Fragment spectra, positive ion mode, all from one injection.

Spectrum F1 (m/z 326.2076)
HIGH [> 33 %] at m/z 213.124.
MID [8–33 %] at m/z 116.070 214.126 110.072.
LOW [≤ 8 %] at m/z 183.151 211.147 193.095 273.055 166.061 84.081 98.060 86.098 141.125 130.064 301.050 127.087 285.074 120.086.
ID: C16H28N3O4+; most likely C16H27N3O4 as [M+H]+. No structure assigned. RT 115 s.
Structure candidates for C16H27N3O4 [M+H]+, most likely first: Ile-Pro-Pro, CCC(C)C(N)C(=O)N1CCCC1C(=O)N1CCCC1C(=O)O 0.32 | Leu-Pro-Pro, CC(C)CC(N)C(=O)N1CCCC1C(=O)N1CCCC1C(=O)O 0.31 | other 0.37
Peak assignments: m/z 213.124 C10H17N2O3+ | m/z 193.095 C10H13N2O2+ | m/z 183.151 C10H19N2O+ | m/z 166.061 C7H8N3O2+ | m/z 130.064 C9H8N+ | m/z 127.087 C6H11N2O+ | m/z 116.070 C5H10NO2+ | m/z 110.072 C5H8N3+ | m/z 98.060 C5H8NO+ | m/z 86.098 C5H12N+ | m/z 84.081 C5H10N+

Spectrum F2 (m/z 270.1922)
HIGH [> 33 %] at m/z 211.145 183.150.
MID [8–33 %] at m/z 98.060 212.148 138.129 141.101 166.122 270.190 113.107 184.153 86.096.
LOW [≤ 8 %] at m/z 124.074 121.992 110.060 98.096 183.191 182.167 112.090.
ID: [M+H]+ of C12H23N5O2; a weak lead is cyclo(L-Leu-Arg), CC(C)CC1NC(=O)C(CCCNC(=N)N)NC1=O or something close to it. Class: Carboxylic acids and derivatives. RT 115 s.
Structure candidates for C12H23N5O2 [M+H]+, most likely first: cyclo(L-Leu-Arg), CC(C)CC1NC(=O)C(CCCNC(=N)N)NC1=O 0.44 | CCC(C)C1NC(=O)C(CCCNC(=N)N)NC1=O (in silico) 0.07 | other 0.49
Peak assignments: m/z 270.190 C12H24N5O2+ precursor | m/z 211.145 C11H19N2O2+ | m/z 183.150 C10H19N2O+ | m/z 182.167 C10H20N3+ | m/z 166.122 C10H16NO+ | m/z 138.129 C9H16N+ | m/z 113.107 C6H13N2+ | m/z 110.060 C6H8NO+ | m/z 98.096 C6H12N+ | m/z 98.060 C5H8NO+ | m/z 86.096 C5H12N+

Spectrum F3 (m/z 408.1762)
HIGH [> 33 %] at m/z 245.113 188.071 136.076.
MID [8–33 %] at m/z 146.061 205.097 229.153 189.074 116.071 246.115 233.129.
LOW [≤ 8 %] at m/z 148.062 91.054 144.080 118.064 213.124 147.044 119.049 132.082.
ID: [M+H]+ of C19H25N3O7; a weak lead is Tyr-Pro-Glu, NC(Cc1ccc(O)cc1)C(=O)N1CCCC1C(=O)NC(CCC(=O)O)C(=O)O or something close to it. RT 118 s.
Structure candidates for C19H25N3O7 [M+H]+, most likely first: Tyr-Pro-Glu, NC(Cc1ccc(O)cc1)C(=O)N1CCCC1C(=O)NC(CCC(=O)O)C(=O)O 0.41 | other 0.59
Peak assignments: m/z 245.113 C10H17N2O5+ | m/z 233.129 C13H17N2O2+ | m/z 229.153 C11H21N2O3+ | m/z 213.124 C10H17N2O3+ | m/z 205.097 C11H13N2O2+ | m/z 188.071 C11H10NO2+ | m/z 148.062 C5H10NO4+ | m/z 147.044 C9H7O2+ | m/z 146.061 C9H8NO+ | m/z 144.080 C10H10N+ | m/z 136.076 C8H10NO+ | m/z 132.082 C9H10N+ | m/z 119.049 C8H7O+ | m/z 118.064 C8H8N+ | m/z 116.071 C5H10NO2+ | m/z 91.054 C7H7+

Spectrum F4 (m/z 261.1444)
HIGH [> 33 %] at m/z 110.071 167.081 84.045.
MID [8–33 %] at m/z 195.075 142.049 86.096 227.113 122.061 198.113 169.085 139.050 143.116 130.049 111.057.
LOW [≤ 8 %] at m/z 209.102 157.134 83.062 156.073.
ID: [M+H]+ of C11H20N2O5; probably CC(C)CC(NC(CCC(N)=O)C(=O)O)C(=O)O or a near isomer. Class: Carboxylic acids and derivatives. RT 118 s.
Structure candidates for C11H20N2O5 [M+H]+, most likely first: CC(C)CC(NC(CCC(N)=O)C(=O)O)C(=O)O 0.26 | gamma-Glutamylleucine, CC(C)CC(NC(=O)CCC(N)C(=O)O)C(=O)O 0.04 | other 0.70
Peak assignments: m/z 198.113 C10H16NO3+ | m/z 195.075 C9H11N2O3+ | m/z 167.081 C8H11N2O2+ | m/z 157.134 C8H17N2O+ | m/z 143.116 C7H15N2O+ | m/z 142.049 C6H8NO3+ | m/z 139.050 C6H7N2O2+ | m/z 130.049 C5H8NO3+ | m/z 122.061 C7H8NO+ | m/z 111.057 C5H7N2O+ | m/z 86.096 C5H12N+ | m/z 84.045 C4H6NO+

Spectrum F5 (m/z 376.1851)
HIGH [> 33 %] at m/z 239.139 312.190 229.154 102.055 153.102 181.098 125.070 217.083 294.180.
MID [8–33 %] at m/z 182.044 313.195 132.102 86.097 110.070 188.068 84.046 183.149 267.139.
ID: Ion formula probably C16H30N3O5S+. RT 122 s.
Peak assignments: m/z 312.190 C15H26N3O4+ | m/z 294.180 C15H24N3O3+ | m/z 239.139 C12H19N2O3+ | m/z 229.154 C11H21N2O3+ | m/z 217.083 C8H13N2O5+ | m/z 183.149 C10H19N2O+ | m/z 182.044 C8H8NO4+ | m/z 181.098 C9H13N2O2+ | m/z 153.102 C8H13N2O+ | m/z 132.102 C6H14NO2+ | m/z 125.070 C6H9N2O+ | m/z 110.070 C5H8N3+ | m/z 102.055 C4H8NO2+ | m/z 86.097 C5H12N+ | m/z 84.046 C4H6NO+

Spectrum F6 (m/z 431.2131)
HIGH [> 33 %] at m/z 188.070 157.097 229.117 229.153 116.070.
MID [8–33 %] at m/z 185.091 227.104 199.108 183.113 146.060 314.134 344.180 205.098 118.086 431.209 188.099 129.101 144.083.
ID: C18H31N4O8+; most likely C18H30N4O8 as [M+H]+. No structure assigned. This scan alone may not settle the call. RT 123 s.
Structure candidates for C18H30N4O8 [M+H]+, most likely first: CC(C)C(NC(=O)C(CCC(=O)O)NC(=O)C1CCCN1C(=O)C(N)CO)C(=O)O (in silico) 0.16 | other 0.84
Peak assignments: m/z 344.180 C15H26N3O6+ | m/z 314.134 C13H20N3O6+ | m/z 229.153 C11H21N2O3+ | m/z 229.117 C10H17N2O4+ | m/z 227.104 C10H15N2O4+ | m/z 205.098 C11H13N2O2+ | m/z 199.108 C9H15N2O3+ | m/z 188.070 C11H10NO2+ | m/z 185.091 C8H13N2O3+ | m/z 183.113 C9H15N2O2+ | m/z 157.097 C7H13N2O2+ | m/z 146.060 C9H8NO+ | m/z 144.083 C10H10N+ | m/z 129.101 C6H13N2O+ | m/z 118.086 C5H12NO2+ | m/z 116.070 C5H10NO2+

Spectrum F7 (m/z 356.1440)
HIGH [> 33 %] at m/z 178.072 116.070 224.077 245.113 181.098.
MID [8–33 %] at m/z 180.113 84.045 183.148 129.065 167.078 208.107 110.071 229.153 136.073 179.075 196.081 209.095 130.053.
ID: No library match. No formula scored well. Losses from the precursor: C6H8O6 to 180.113. Small ions: 116.070 C5H10NO2+. RT 123 s.

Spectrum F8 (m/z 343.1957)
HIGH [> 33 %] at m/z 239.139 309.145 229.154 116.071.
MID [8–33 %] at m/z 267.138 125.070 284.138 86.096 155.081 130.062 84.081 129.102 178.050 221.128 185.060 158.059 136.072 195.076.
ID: C15H27N4O5+; most likely C15H26N4O5 as [M+H]+. No structure assigned. RT 124 s.
Peak assignments: m/z 239.139 C12H19N2O3+ | m/z 229.154 C11H21N2O3+ | m/z 221.128 C12H17N2O2+ | m/z 195.076 C9H11N2O3+ | m/z 185.060 C12H9O2+ | m/z 178.050 C9H8NO3+ | m/z 158.059 C10H8NO+ | m/z 155.081 C7H11N2O2+ | m/z 136.072 C3H10N3O3+ | m/z 130.062 C4H8N3O2+ | m/z 129.102 C6H13N2O+ | m/z 125.070 C6H9N2O+ | m/z 116.071 C5H10NO2+ | m/z 86.096 C5H12N+ | m/z 84.081 C5H10N+

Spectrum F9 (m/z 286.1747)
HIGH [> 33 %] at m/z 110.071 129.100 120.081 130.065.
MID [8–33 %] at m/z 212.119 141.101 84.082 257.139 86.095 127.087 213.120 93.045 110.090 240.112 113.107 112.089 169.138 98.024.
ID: C13H24N3O4+; most likely C13H23N3O4 as [M+H]+. No structure assigned. This scan alone may not settle the call. RT 125 s.
Structure candidates for C13H23N3O4 [M+H]+, most likely first: CC(C)CC(N)C(=O)NCC(=O)N1CCCC1C(=O)O 0.11 | Gly-Leu-Pro, CC(C)CC(NC(=O)CN)C(=O)N1CCCC1C(=O)O 0.08 | Ile-Gly-Pro, CCC(C)C(N)C(=O)NCC(=O)N1CCCC1C(=O)O 0.07 | Gly-Ile-Pro, CCC(C)C(NC(=O)CN)C(=O)N1CCCC1C(=O)O 0.07 | Ala-Val-Pro, CC(N)C(=O)NC(C(=O)N1CCCC1C(=O)O)C(C)C 0.03 | other 0.64
Peak assignments: m/z 141.101 C7H13N2O+ | m/z 130.065 C9H8N+ | m/z 127.087 C6H11N2O+ | m/z 120.081 C8H10N+ | m/z 113.107 C6H13N2+ | m/z 110.071 C5H8N3+ | m/z 98.024 C4H4NO2+ | m/z 93.045 C5H5N2+ | m/z 86.095 C5H12N+ | m/z 84.082 C5H10N+

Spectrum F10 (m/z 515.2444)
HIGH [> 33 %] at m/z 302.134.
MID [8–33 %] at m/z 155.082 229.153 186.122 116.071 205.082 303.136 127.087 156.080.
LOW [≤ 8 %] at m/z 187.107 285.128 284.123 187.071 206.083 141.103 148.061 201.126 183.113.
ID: C21H35N6O9+; most likely C21H34N6O9 as [M+H]+. No structure assigned. Class: Carboxylic acids and derivatives. This scan alone may not settle the call. RT 126 s.
Structure candidates for C21H34N6O9 [M+H]+, most likely first: CC(C)C(NC(=O)C(N)CC(N)=O)C(=O)N1CCCC1C(=O)NCC(=O)NC(CCC(=O)O)C(=O)O (in silico) 0.17 | other 0.83
Peak assignments: m/z 229.153 C11H21N2O3+ | m/z 201.126 C14H17O+ | m/z 187.107 C8H15N2O3+ | m/z 183.113 C9H15N2O2+ | m/z 156.080 C11H10N+ | m/z 155.082 C7H11N2O2+ | m/z 141.103 C7H13N2O+ | m/z 127.087 C6H11N2O+ | m/z 116.071 C5H10NO2+

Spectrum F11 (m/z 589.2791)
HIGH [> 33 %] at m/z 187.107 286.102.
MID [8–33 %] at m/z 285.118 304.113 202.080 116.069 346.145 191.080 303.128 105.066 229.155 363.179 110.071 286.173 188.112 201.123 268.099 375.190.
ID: Ion formula probably C24H41N6O11+. This scan alone may not settle the call. RT 127 s.
Peak assignments: m/z 346.145 C10H24N3O10+ | m/z 268.099 C16H14NO3+ | m/z 229.155 C11H21N2O3+ | m/z 201.123 C9H17N2O3+ | m/z 187.107 C8H15N2O3+ | m/z 110.071 C5H8N3+ | m/z 105.066 C3H9N2O2+

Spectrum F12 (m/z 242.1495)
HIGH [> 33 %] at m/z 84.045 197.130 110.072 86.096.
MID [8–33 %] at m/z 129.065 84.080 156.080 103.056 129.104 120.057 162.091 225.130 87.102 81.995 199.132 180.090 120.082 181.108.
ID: C11H20N3O3+; most likely C11H19N3O3 as [M+H]+. No structure assigned. Class: Carboxylic acids and derivatives. This scan alone may not settle the call. RT 129 s.
Structure candidates for C11H19N3O3 [M+H]+, most likely first: CC(C)CC1NC(=O)C(CCC(N)=O)NC1=O 0.46 | 3-(5-butan-2-yl-3,6-dioxopiperazin-2-yl)propanamide, CCC(C)C1NC(=O)C(CCC(N)=O)NC1=O (in silico) 0.04 | other 0.50
Peak assignments: m/z 197.130 C10H17N2O2+ | m/z 162.091 C10H12NO+ | m/z 129.104 C6H13N2O+ | m/z 129.065 C5H9N2O2+ | m/z 120.082 C8H10N+ | m/z 120.057 C6H6N3+ | m/z 110.072 C5H8N3+ | m/z 103.056 C8H7+ | m/z 86.096 C5H12N+ | m/z 84.080 C5H10N+ | m/z 84.045 C4H6NO+

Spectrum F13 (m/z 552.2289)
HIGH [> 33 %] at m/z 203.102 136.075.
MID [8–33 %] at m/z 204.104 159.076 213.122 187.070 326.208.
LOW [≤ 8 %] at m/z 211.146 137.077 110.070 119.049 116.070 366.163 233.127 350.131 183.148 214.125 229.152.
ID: [M+H]+ of C24H33N5O10; a weak lead is CC(NC(=O)C(N)CC(=O)O)C(=O)NC(Cc1ccc(O)cc1)C(=O)N1CCCC1C(=O)NC(CO)C(=O)O or something close to it. Class: Polypeptides. RT 129 s.
Structure candidates for C24H33N5O10 [M+H]+, most likely first: CC(NC(=O)C(N)CC(=O)O)C(=O)NC(Cc1ccc(O)cc1)C(=O)N1CCCC1C(=O)NC(CO)C(=O)O 0.52 | other 0.48
Peak assignments: m/z 350.131 C11H20N5O8+ | m/z 213.122 C10H17N2O3+ | m/z 211.146 C11H19N2O2+ | m/z 203.102 C8H15N2O4+ | m/z 187.070 C7H11N2O4+ | m/z 159.076 C6H11N2O3+ | m/z 136.075 C8H10NO+ | m/z 119.049 C8H7O+ | m/z 116.070 C5H10NO2+ | m/z 110.070 C5H8N3+

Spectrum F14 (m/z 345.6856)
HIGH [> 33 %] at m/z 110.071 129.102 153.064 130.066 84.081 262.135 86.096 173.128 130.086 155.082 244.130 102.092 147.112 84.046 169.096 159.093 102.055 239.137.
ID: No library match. No formula scored well. Small ions: 102.055 C4H8NO2+, 86.096 C5H12N+, 84.081 C5H10N+, 84.046 C4H6NO+. Commonly read as 86.096 (leucine or isoleucine immonium), 84.081 (lysine or pipecolate immonium), 84.046 (glutamate or glutamine fragment), though other structures fit. RT 134 s.

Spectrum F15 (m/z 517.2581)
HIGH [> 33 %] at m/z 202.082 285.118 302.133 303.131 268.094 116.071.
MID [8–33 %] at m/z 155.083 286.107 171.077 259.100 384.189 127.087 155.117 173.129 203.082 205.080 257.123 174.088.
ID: C21H37N6O9+; most likely C21H36N6O9 as [M+H]+. No structure assigned. RT 134 s.
Structure candidates for C21H36N6O9 [M+H]+, most likely first: CC(C)C(NC(=O)C(NC(=O)C(CO)NC(=O)C(N)CC(N)=O)C(C)O)C(=O)N1CCCC1C(=O)O (in silico) 0.07 | CC(C)C(N)C(=O)NCC(=O)NC(CO)C(=O)NCC(=O)NC(C(=O)N1CCCC1C(=O)O)C(C)O 0.03 | other 0.90
Peak assignments: m/z 384.189 C16H26N5O6+ | m/z 303.131 C11H19N4O6+ | m/z 286.107 C11H16N3O6+ | m/z 202.082 C7H12N3O4+ | m/z 174.088 C6H12N3O3+ | m/z 173.129 C8H17N2O2+ | m/z 171.077 C7H11N2O3+ | m/z 155.117 C8H15N2O+ | m/z 155.083 C7H11N2O2+ | m/z 127.087 C6H11N2O+ | m/z 116.071 C5H10NO2+

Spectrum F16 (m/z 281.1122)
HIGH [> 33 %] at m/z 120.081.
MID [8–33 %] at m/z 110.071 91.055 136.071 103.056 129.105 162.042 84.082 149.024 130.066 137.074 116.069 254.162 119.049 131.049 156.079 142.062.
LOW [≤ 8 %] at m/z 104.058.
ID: [M+H]+ of C13H16N2O5; a weak lead is Asp-Phe, NC(CC(=O)O)C(=O)NC(Cc1ccccc1)C(=O)O or something close to it. Class: Carboxylic acids and derivatives. RT 135 s.
Structure candidates for C13H16N2O5 [M+H]+, most likely first: H-phe-asp-oh, NC(Cc1ccccc1)C(=O)NC(CC(=O)O)C(=O)O 0.30 | Asp-Phe, NC(CC(=O)O)C(=O)NC(Cc1ccccc1)C(=O)O 0.11 | other 0.59
Peak assignments: m/z 156.079 C11H10N+ | m/z 149.024 C8H5O3+ | m/z 131.049 C9H7O+ | m/z 130.066 C9H8N+ | m/z 120.081 C8H10N+ | m/z 119.049 C8H7O+ | m/z 116.069 C5H10NO2+ | m/z 103.056 C8H7+ | m/z 91.055 C7H7+ | m/z 84.082 C5H10N+

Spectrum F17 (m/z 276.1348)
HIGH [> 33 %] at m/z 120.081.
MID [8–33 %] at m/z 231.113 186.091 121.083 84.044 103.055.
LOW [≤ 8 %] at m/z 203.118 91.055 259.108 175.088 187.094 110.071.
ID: [M+H]+ of C14H17N3O3; a weak lead is Cyclo(S-Phe-S-Gln), NC(=O)CCC1NC(=O)C(Cc2ccccc2)NC1=O or something close to it. Class: Carboxylic acids and derivatives. RT 138 s.
Structure candidates for C14H17N3O3 [M+H]+, most likely first: Cyclo(S-Phe-S-Gln), NC(=O)CCC1NC(=O)C(Cc2ccccc2)NC1=O 0.66 | other 0.34
Peak assignments: m/z 231.113 C13H15N2O2+ | m/z 203.118 C12H15N2O+ | m/z 186.091 C12H12NO+ | m/z 120.081 C8H10N+ | m/z 103.055 C8H7+ | m/z 91.055 C7H7+ | m/z 84.044 C4H6NO+

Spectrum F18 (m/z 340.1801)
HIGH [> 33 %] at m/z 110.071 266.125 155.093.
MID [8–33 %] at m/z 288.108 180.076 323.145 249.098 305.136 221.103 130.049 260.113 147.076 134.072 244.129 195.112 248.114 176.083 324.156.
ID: Reads as metal adduct ion. RT 139 s.

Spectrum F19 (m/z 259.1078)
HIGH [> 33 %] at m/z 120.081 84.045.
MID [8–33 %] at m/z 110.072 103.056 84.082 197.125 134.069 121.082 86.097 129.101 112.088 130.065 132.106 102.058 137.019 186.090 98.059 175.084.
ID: Ion formula probably C14H15N2O3+. Another ion of the same compound would help confirm this. RT 139 s.
Peak assignments: m/z 186.090 C12H12NO+ | m/z 130.065 C9H8N+ | m/z 120.081 C8H10N+ | m/z 103.056 C8H7+ | m/z 98.059 C5H8NO+ | m/z 84.082 C5H10N+ | m/z 84.045 C4H6NO+

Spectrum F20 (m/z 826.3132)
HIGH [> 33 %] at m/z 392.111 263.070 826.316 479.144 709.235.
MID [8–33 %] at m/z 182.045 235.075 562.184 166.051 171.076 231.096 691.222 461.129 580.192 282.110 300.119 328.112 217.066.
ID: C31H52N7O17S+; most likely C31H51N7O17S as [M+H]+. No structure assigned. RT 142 s.
Structure candidates for C31H51N7O17S [M+H]+, most likely first: CC(C)C(NC(=O)C(CCC(=O)O)NC(=O)C(NC(=O)C(CO)NC(=O)C(CCC(=O)O)NC(=O)C(CCS(C)=O)NC(=O)C(N)CC(=O)O)C(C)O)C(=O)O (in silico) 0.10 | other 0.90
Peak assignments: m/z 826.316 C31H52N7O17S+ precursor | m/z 171.076 C7H11N2O3+

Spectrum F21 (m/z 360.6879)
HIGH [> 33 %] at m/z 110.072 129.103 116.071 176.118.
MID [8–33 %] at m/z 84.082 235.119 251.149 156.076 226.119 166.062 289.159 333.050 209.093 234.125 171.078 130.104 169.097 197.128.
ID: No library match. No formula scored well. Small ions: 116.071 C5H10NO2+, 84.082 C5H10N+. Commonly read as 84.082 (lysine or pipecolate immonium), though other structures fit. RT 148 s.

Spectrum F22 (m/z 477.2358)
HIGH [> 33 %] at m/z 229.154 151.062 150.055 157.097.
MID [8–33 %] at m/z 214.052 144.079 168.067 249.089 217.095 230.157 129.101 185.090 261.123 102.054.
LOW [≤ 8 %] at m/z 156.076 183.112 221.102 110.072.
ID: C20H37N4O7S+; most likely C20H36N4O7S as [M+H]+. No structure assigned. RT 153 s.
Structure candidates for C20H36N4O7S [M+H]+, most likely first: CCC(C)C(NC(=O)C1CCCN1C(=O)C(CCS(C)=O)NC(=O)C(N)C(C)O)C(=O)O (in silico) 0.08 | CC(C)CC(NC(=O)C1CCCN1C(=O)C(CCS(C)=O)NC(=O)C(N)C(C)O)C(=O)O (in silico) 0.03 | other 0.89
Peak assignments: m/z 229.154 C11H21N2O3+ | m/z 183.112 C9H15N2O2+ | m/z 168.067 C8H10NO3+ | m/z 157.097 C7H13N2O2+ | m/z 156.076 C6H10N3O2+ | m/z 150.055 C8H8NO2+ | m/z 144.079 C10H10N+ | m/z 129.101 C6H13N2O+ | m/z 110.072 C5H8N3+

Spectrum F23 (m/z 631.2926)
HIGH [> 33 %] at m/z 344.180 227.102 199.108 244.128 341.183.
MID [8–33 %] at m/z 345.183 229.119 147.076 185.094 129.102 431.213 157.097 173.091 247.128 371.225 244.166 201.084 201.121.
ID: C26H43N6O12+; most likely C26H42N6O12 as [M+H]+. No structure assigned. RT 153 s.
Peak assignments: m/z 244.166 C11H22N3O3+ | m/z 199.108 C9H15N2O3+ | m/z 185.094 C8H13N2O3+ | m/z 173.091 C7H13N2O3+ | m/z 157.097 C7H13N2O2+ | m/z 147.076 C5H11N2O3+ | m/z 129.102 C6H13N2O+

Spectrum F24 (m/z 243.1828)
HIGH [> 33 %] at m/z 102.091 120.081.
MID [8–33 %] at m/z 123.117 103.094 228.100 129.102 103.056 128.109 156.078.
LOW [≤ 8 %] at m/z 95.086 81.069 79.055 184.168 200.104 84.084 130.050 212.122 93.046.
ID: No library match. No formula scored well. Small ions: 95.086 C7H11+, 79.055 C6H7+. RT 154 s.

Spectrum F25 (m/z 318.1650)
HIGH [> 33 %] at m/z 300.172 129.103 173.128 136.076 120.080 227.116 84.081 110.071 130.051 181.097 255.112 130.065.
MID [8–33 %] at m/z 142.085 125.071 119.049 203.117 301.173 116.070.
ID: C13H24N3O6+; most likely C13H23N3O6 as [M+H]+. No structure assigned. RT 155 s.
Peak assignments: m/z 203.117 C12H15N2O+ | m/z 181.097 C9H13N2O2+ | m/z 173.128 C8H17N2O2+ | m/z 142.085 C7H12NO2+ | m/z 136.076 C8H10NO+ | m/z 130.065 C9H8N+ | m/z 130.051 C5H8NO3+ | m/z 129.103 C6H13N2O+ | m/z 125.071 C6H9N2O+ | m/z 120.080 C8H10N+ | m/z 119.049 C8H7O+ | m/z 116.070 C5H10NO2+ | m/z 110.071 C5H8N3+ | m/z 84.081 C5H10N+

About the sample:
Source given for the study: environmental samples
Instrument: maXis
Preparation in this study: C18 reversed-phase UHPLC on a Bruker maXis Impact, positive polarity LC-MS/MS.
Setting: cave
Material: bacterial isolate
Study: Cave Bacteria Metabolic Profiling
